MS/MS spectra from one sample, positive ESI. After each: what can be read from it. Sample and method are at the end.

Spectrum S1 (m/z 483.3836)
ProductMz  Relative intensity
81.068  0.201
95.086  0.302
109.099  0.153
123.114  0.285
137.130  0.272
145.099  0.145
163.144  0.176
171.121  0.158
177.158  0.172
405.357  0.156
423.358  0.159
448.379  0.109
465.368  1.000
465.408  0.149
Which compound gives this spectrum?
Small ions: 95.086 C7H11+. Formula: undetermined. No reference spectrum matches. It comes off at 583 s.

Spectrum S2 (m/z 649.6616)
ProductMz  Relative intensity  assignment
303.307  0.067  C22H39+
312.326  1.000  C20H42NO+
321.317  0.116  C22H41O+
338.342  0.446  C22H44NO+
Which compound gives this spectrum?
Ion formula probably C42H85N2O2+. Confidence 0.62. It comes off at 588 s.

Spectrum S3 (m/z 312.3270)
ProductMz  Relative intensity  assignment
41.042  0.036
43.058  0.058
55.057  0.023
57.072  0.081
69.071  0.034  C5H9+
71.087  0.044  C5H11+
74.061  0.064  C3H8NO+
83.087  0.036  C6H11+
88.076  0.245  C4H10NO+
102.092  0.169  C5H12NO+
116.107  0.063  C6H14NO+
130.122  0.027  C7H16NO+
214.215  0.023  C13H28NO+ (loss of C7H14)
312.324  1.000  C20H42NO+ precursor
What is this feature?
Tentatively Icosanamide, CCCCCCCCCCCCCCCCCCCC(N)=O or a related isomer (C20H41NO, [M+H]+). Likely class: Fatty Acyls. Confidence 0.52. It comes off at 588 s.
Ranked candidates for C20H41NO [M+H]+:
  Icosanamide, CCCCCCCCCCCCCCCCCCCC(N)=O (35%)
  not listed (65%)

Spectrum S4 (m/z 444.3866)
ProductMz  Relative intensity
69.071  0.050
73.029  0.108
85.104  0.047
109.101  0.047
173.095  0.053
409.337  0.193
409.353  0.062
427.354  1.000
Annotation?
Small ions: 73.029 C3H5O2+, 69.071 C5H9+. Formula: undetermined. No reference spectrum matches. It comes off at 592 s.

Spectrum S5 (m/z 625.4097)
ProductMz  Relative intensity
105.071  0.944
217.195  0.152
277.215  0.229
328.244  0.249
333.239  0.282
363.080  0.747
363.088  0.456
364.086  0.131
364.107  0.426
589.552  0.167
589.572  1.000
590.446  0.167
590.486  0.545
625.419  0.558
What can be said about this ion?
Small ions: 105.071 C8H9+. Formula: undetermined. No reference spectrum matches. It comes off at 585 s.

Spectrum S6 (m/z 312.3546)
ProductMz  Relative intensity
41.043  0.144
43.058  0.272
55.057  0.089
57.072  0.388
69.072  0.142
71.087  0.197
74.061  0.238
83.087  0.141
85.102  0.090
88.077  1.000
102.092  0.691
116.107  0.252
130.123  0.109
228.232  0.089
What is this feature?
Small ions: 102.092 C5H12NO+, 88.077 C4H10NO+, 85.102 C6H13+, 83.087 C6H11+. Formula: undetermined. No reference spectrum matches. It comes off at 588 s.

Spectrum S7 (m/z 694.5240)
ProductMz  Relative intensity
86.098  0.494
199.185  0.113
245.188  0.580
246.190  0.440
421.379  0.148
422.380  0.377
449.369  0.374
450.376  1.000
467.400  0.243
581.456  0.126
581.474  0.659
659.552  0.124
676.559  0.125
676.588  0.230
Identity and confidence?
Small ions: 86.098 C5H12N+. Formula: undetermined. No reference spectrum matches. It comes off at 591 s.

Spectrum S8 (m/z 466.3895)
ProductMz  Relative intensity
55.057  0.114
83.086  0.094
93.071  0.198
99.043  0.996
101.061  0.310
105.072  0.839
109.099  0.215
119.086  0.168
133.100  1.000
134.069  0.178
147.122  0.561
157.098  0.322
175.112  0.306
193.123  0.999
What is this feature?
Ion formula probably C28H52NO4+. This scan alone may not settle the call. It comes off at 585 s.

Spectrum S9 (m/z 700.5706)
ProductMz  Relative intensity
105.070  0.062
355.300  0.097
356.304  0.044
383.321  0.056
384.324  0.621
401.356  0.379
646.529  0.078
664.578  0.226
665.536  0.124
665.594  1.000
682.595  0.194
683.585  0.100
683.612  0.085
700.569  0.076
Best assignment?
Losses from the precursor: H2O + NH3 to 665.536. Small ions: 105.070 C8H9+. Formula: undetermined. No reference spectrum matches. It comes off at 583 s.

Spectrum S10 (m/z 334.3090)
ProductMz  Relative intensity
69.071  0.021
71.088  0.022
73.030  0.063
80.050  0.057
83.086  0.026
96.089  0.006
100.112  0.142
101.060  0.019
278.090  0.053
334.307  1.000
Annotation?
Ion formula C20H41NNaO+; adduct and structure open. This ion alone may not settle the call. It comes off at 590 s.

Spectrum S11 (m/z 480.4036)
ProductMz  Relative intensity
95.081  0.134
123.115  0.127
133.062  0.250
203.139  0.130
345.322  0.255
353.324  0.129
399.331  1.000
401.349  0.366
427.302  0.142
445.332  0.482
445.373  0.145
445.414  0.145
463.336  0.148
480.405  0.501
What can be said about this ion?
Ion formula probably C29H54NO4+. It comes off at 580 s.

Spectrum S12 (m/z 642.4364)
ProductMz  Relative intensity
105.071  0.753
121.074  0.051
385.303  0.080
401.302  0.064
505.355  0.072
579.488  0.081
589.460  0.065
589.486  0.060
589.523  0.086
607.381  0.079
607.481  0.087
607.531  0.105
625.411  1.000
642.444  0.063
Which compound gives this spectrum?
Losses from the precursor: NH3 to 625.411. Small ions: 105.071 C8H9+. Formula: undetermined. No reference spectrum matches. It comes off at 585 s.

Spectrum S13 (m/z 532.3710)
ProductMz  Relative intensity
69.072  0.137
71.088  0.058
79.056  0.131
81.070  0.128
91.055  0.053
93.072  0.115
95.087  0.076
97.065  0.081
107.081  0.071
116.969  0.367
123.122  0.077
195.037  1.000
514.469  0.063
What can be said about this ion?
Small ions: 91.055 C7H7+, 81.070 C6H9+. Formula: undetermined. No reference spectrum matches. It comes off at 586 s.

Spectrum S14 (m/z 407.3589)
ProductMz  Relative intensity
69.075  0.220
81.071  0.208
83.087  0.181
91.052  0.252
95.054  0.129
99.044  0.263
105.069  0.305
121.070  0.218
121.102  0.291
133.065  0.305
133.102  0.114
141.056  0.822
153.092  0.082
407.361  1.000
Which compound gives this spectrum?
Small ions: 133.102 C10H13+, 121.102 C9H13+, 83.087 C6H11+, 81.071 C6H9+. Formula: undetermined. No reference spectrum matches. It comes off at 585 s.

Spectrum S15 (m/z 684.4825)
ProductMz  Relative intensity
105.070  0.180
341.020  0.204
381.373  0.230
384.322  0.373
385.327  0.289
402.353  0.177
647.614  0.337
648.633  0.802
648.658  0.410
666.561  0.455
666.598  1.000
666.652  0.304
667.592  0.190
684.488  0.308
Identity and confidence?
Small ions: 105.070 C8H9+. Formula: undetermined. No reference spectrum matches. It comes off at 585 s.

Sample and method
Acquired on: TripleTOF 5600
Run details: run type: pooled QC; method: positive mode, TripleTOF 5600
Title: Nitrogen deposition soil samples
